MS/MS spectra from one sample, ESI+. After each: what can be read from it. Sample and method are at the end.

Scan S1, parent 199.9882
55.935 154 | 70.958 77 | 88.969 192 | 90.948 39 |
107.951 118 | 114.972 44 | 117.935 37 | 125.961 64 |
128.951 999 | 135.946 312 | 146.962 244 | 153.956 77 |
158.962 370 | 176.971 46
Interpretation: Reads as inorganic or metal-containing ion. RT = 34 s

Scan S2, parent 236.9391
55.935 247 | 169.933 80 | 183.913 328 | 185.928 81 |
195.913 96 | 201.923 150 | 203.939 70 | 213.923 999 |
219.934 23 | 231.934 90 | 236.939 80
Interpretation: Reads as inorganic or metal-containing ion. RT = 34 s

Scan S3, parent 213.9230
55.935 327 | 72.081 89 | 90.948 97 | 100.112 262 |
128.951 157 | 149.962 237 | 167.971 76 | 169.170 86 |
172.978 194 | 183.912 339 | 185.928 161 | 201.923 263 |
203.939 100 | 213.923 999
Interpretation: Best ion formula, uncertain: C5H3Cl3NO2+. RT = 34 s

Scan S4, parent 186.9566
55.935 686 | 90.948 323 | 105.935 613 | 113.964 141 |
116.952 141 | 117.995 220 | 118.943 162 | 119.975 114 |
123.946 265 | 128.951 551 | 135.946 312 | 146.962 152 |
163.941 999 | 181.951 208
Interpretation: Reads as inorganic or metal-containing ion. RT = 35 s

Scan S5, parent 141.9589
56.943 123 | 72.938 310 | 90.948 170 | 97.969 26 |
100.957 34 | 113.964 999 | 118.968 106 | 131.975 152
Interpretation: Reads as inorganic or metal-containing ion. RT = 35 s

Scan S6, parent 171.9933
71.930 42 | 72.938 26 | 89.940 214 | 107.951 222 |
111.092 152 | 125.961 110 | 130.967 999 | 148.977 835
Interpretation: Reads as inorganic or metal-containing ion. RT = 35 s

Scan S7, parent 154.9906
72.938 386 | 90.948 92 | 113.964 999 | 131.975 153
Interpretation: Reads as inorganic or metal-containing ion. RT = 35 s

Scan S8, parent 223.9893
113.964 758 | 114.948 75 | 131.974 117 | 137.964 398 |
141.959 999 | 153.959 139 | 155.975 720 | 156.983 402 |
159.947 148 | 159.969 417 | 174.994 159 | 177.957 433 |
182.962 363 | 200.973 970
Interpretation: Reads as inorganic or metal-containing ion. RT = 35 s

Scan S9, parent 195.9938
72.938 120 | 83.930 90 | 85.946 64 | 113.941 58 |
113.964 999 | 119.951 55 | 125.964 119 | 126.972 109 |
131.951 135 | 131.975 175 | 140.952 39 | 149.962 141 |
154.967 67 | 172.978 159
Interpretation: Reads as inorganic or metal-containing ion. RT = 36 s

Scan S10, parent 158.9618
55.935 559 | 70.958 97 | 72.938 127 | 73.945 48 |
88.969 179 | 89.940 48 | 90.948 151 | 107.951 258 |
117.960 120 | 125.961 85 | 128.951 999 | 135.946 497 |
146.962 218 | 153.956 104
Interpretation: Reads as inorganic or metal-containing ion. RT = 39 s

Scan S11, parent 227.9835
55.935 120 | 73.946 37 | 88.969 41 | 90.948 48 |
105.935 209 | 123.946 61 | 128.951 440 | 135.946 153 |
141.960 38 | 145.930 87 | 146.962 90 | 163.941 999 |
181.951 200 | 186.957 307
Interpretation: Reads as inorganic or metal-containing ion. RT = 40 s

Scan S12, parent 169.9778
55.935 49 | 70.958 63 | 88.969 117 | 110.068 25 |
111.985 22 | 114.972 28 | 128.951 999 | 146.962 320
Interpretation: Reads as inorganic or metal-containing ion. RT = 52 s

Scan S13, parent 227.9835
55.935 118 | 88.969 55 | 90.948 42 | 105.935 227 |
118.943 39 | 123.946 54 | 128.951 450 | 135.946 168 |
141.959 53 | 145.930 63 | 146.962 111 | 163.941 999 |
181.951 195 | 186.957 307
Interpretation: Reads as inorganic or metal-containing ion. RT = 66 s

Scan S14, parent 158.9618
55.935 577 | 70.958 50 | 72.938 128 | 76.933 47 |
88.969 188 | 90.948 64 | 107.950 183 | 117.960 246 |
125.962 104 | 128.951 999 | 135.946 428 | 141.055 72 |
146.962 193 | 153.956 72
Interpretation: Reads as inorganic or metal-containing ion. RT = 77 s

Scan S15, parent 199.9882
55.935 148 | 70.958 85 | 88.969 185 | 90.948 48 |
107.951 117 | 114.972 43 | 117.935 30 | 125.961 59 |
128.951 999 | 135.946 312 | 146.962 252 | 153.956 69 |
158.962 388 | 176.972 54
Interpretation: Reads as inorganic or metal-containing ion. RT = 80 s

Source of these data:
Source given for the study: AH 48
Instrument: Q Exactive
Dataset: Tiny Earth class project AH48 student samples
